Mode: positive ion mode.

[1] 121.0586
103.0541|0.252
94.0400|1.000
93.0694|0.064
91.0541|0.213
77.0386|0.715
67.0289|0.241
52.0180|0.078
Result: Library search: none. No confident formula. Elutes at 1856 s.

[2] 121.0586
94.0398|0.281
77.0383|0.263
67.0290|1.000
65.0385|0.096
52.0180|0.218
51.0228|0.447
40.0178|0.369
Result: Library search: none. No confident formula. Elutes at 1857 s.

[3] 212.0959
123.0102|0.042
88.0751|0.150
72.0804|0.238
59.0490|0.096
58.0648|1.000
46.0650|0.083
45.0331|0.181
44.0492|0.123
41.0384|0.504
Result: Likely C[N+](C)(CCO)CCCS(=O)(=O)[O-] (C7H18NO4S, [M]+). Likely class: Organic sulfonic acids and derivatives. (p = 0.81). Elutes at 1860 s.
Candidates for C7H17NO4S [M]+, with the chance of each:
C[N+](C)(CCO)CCCS(=O)(=O)[O-], p=81%
none of these, p=19%
Assigned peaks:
123.0102 = C3H7O3S+ loss of C4H11NO
88.0751 = C4H10NO+
72.0804 = C4H10N+
59.0490 = C3H7O+
58.0648 = C3H8N+ dimethyliminium
46.0650 = C2H8N+
45.0331 = C2H5O+
44.0492 = C2H6N+
41.0384 = C3H5+

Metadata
Sample origin: Mus musculus
Acquired on: Agilent 6545 series quadrupole
Preparation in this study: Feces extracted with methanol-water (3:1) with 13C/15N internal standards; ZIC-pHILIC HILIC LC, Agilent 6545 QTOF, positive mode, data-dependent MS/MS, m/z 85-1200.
Time: day 9
Mouse group: A
Strain: C57BL/6
Material: feces
Study: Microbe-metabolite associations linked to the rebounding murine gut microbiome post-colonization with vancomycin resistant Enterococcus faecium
